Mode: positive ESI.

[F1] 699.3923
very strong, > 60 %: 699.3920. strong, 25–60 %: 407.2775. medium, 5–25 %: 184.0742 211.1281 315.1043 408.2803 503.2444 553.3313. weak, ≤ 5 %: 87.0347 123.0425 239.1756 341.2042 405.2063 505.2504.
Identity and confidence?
Losses from the precursor: C6H10O4 to 553.3313. Formula candidates: C41H52FN4O5+ 0.35; C42H50F3N4O2+ 0.34. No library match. RT = 437 s

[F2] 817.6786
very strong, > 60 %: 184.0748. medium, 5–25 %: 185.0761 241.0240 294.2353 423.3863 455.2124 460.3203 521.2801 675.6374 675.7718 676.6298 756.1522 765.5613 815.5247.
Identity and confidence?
Likely the lipid PC O-38:2 (C46H90NO7P, [M+NH4]+). RT = 432 s.
Annotated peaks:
460.3203: C24H47NO5P+

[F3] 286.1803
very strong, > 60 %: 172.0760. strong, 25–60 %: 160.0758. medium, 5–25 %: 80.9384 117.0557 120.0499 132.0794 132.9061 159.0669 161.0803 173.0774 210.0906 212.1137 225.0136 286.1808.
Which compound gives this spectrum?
Likely formula C18H23NO2 ([M+H]+, ion C18H24NO2+). RT = 300 s.
Annotated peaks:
160.0758: C10H10NO+ loss of C8H14O
172.0760: C11H10NO+ loss of C7H14O
286.1808: C18H24NO2+ precursor

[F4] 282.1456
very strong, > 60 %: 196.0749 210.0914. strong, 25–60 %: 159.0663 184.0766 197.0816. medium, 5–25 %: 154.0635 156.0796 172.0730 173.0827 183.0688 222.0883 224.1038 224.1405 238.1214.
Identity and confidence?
No formula scored well. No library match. RT = 353 s

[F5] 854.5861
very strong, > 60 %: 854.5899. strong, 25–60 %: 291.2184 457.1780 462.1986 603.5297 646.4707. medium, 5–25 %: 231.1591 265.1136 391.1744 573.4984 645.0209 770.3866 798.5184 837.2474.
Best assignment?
Ion formula probably C45H86NNaO10P+. Another ion of the same compound would help confirm this. RT = 404 s

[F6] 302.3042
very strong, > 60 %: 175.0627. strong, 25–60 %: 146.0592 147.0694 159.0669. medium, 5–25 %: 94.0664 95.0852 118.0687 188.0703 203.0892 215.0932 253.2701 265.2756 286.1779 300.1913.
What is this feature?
Fragments with one fitting formula: 94.0664 C6H8N+. No formula scored well. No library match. RT = 409 s

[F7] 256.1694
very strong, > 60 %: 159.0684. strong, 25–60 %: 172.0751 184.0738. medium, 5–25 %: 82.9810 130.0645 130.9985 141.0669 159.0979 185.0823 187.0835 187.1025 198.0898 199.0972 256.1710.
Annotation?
No formula scored well. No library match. RT = 342 s

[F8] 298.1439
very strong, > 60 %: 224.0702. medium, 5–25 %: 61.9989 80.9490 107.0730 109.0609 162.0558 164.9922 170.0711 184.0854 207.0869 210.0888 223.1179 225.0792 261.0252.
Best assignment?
Likely formula C18H19NO3 ([M+H]+, ion C18H20NO3+). RT = 346 s.
Annotated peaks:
162.0558: C9H8NO2+ loss of C9H12O
224.0702: C14H10NO2+ loss of C4H10O

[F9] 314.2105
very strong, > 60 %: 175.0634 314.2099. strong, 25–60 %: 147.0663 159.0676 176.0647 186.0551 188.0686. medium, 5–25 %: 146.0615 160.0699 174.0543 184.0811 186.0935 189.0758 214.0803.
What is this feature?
Likely formula C20H27NO2 ([M+H]+, ion C20H28NO2+). RT = 437 s

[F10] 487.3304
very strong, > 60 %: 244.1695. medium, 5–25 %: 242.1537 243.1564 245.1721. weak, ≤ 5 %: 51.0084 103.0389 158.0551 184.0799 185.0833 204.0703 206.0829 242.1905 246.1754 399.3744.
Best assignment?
Ion formula C32H43N2O2+; adduct and structure open. A better scan would help confirm this. RT = 324 s.
Annotated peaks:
242.1537: C16H20NO+
242.1905: C17H24N+
244.1695: C16H22NO+

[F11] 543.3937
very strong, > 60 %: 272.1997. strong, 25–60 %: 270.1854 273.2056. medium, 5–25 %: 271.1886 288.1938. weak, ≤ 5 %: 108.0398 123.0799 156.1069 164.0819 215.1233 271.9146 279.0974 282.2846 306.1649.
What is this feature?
Ion formula probably C36H51N2O2+. RT = 377 s.
Annotated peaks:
123.0799: C8H11O+
270.1854: C18H24NO+
272.1997: C18H26NO+
288.1938: C18H26NO2+

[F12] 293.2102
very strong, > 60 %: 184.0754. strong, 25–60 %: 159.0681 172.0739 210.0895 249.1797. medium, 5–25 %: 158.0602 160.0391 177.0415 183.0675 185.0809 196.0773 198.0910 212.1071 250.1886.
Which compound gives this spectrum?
No formula scored well. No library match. RT = 398 s

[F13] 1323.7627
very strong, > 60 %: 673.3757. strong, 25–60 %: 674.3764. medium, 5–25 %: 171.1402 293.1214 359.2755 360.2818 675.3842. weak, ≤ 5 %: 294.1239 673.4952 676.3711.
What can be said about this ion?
Ion formula C64H116NaO26+; adduct and structure open. Another ion of the same compound would help confirm this. Some main peaks are unassigned, so the spectrum may be mixed. RT = 415 s

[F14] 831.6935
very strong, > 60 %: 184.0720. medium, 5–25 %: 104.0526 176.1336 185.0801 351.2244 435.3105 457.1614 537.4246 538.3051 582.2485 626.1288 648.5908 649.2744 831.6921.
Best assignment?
Tentatively the lipid SM 42:1;O3 (C47H95N2O7P, [M+H]+). RT = 435 s.
Annotated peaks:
184.0720: C5H15NO4P+
185.0801: C9H13O4+
537.4246: C29H62O6P+
648.5908: C41H78NO4+ loss of C6H18NO3P
831.6921: C47H96N2O7P+ precursor

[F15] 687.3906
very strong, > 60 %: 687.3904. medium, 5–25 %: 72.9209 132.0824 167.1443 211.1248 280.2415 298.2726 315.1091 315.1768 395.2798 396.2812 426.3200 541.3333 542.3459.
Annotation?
Ion formula probably C33H60NaO13+. A better scan would help confirm this. RT = 433 s

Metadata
Source given for the study: Homo sapiens
MS platform: maXis
Preparation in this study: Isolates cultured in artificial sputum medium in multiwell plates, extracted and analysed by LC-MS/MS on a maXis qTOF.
Medium: artificial sputum medium
Material: culture
Project: CF Strains ASM Media
Keywords: Cystic Fibrosis, isolates, pathogen
